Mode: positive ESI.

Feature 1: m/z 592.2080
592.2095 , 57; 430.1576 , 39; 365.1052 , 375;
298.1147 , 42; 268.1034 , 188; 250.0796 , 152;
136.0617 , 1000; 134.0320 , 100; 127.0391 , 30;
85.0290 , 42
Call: Composition C21H38NO18+; not identified further. A better scan would help confirm this. tR 111 s.

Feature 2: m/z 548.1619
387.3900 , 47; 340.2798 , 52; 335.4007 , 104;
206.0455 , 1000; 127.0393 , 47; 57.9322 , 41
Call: Tentative composition C22H30NO15+. (p = 0.87). tR 114 s.
Assigned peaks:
206.0455 = C10H8NO4+
127.0393 = C6H7O3+

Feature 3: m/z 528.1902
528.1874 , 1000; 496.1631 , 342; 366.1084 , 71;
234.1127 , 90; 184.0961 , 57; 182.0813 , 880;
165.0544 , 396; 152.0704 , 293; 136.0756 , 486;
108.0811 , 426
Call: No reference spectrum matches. No formula scored well. Neutral losses: CH4O to 496.1631. Small ions: 108.0811 C7H10N+. tR 115 s.

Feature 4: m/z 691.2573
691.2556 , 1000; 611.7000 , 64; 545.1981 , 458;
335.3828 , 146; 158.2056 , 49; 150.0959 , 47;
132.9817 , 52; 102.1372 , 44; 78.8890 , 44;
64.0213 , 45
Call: Tentative composition C32H44NaO15+. (p = 0.79). tR 260 s.
Assigned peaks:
691.2556 = precursor
545.1981 = C26H34NaO11+

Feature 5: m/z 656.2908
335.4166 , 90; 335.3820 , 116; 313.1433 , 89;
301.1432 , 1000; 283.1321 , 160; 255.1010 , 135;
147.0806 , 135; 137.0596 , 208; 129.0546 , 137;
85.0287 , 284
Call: Tentative composition C31H46NO14+. (p = 0.82). tR 265 s.
Assigned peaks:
313.1433 = C19H21O4+
301.1432 = C18H21O4+
283.1321 = C18H19O3+
255.1010 = C16H15O3+
147.0806 = C10H11O+
137.0596 = C8H9O2+
129.0546 = C6H9O3+
85.0287 = C4H5O2+

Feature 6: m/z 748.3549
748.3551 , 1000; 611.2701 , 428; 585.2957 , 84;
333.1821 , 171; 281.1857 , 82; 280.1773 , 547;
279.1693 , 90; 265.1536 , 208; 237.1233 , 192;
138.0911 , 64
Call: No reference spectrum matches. No formula scored well. tR 287 s.

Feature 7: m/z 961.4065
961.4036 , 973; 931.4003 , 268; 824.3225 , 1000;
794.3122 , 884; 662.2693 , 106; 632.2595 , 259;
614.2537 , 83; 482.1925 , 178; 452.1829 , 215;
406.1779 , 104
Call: Tentative composition C46H66NaO20+. Another ion of the same compound would help confirm this. (p = 0.69). tR 292 s.
Assigned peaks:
961.4036 = precursor
662.2693 = C35H43NaO11+•
632.2595 = C34H41NaO10+•
406.1779 = C25H26O5+•

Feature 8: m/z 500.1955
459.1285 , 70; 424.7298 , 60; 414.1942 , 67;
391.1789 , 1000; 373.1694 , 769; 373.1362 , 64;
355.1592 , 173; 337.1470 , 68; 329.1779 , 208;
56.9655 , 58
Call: Ion C26H31ClN3O5+, likely [M+H]+ of C26H30ClN3O5; structure open. (p = 0.71). tR 373 s.
Structure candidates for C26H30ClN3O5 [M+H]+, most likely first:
COc1cc2c(cc1OC)C(CC1CN(C(=O)Nc3ccc(Cl)cc3)CCC1CC(=O)O)=NCC2 (0.16)
COc1cc2c(cc1OC)C(CC1CN(C(=O)Nc3cccc(Cl)c3)CCC1CC(=O)O)=NCC2 (0.14)
other (0.70)
Assigned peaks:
414.1942 = C23H29ClN3O2+ (C3H2O3 lost)
391.1789 = C21H28ClN2O3+
373.1694 = C21H26ClN2O2+
373.1362 = C25H22ClO+
355.1592 = C21H24ClN2O+
337.1470 = C21H22ClN2+
329.1779 = C20H26ClN2+

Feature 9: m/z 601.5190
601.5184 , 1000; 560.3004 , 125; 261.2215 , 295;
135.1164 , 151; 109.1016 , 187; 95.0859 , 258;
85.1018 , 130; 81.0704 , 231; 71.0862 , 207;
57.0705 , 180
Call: Tentative composition C39H69O4+. tR 463 s.
Assigned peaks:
601.5184 = precursor
261.2215 = C18H29O+
135.1164 = C10H15+
109.1016 = C8H13+
95.0859 = C7H11+
85.1018 = C6H13+
81.0704 = C6H9+
71.0862 = C5H11+
57.0705 = C4H9+

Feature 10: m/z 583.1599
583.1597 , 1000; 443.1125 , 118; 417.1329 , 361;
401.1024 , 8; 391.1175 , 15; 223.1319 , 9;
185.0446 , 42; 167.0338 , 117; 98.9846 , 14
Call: [M+H]+ of C33H26O10; a weak lead is 2,3-Dihydroheveaflavone, COc1ccc(-c2cc(=O)c3c(O)cc(OC)c(-c4cc(C5CC(=O)c6c(O)cc(OC)cc6O5)ccc4O)c3o2)cc1 or something close to it. Class: Flavonoids. (p = 0.52). tR 476 s.
Structure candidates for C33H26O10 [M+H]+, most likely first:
2,3-Dihydroheveaflavone, COc1ccc(-c2cc(=O)c3c(O)cc(OC)c(-c4cc(C5CC(=O)c6c(O)cc(OC)cc6O5)ccc4O)c3o2)cc1 (0.17)
COc1ccc(-c2cc(=O)c3c(O)cc(O)c(-c4cc(C5CC(=O)c6c(O)cc(OC)cc6O5)ccc4OC)c3o2)cc1 (0.11)
other (0.72)
Assigned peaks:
583.1597 = precursor
443.1125 = C26H19O7+
417.1329 = C25H21O6+
391.1175 = C23H19O6+
185.0446 = C8H9O5+
167.0338 = C8H7O4+

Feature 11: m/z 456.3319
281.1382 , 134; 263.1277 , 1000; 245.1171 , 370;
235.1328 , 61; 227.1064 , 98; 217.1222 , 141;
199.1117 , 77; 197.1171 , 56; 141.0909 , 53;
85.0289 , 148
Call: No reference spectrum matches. Formula candidates: C25H46NO6+, score 0.39. Small ions: 85.0289 C4H5O2+. tR 482 s.

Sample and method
Organism: Ginkgo biloba
Mass spectrometer: Orbitrap Fusion
Material: stem
Setting: botanical garden, adult live plants
Title: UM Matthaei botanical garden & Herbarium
Keywords: Plant peptides
Repository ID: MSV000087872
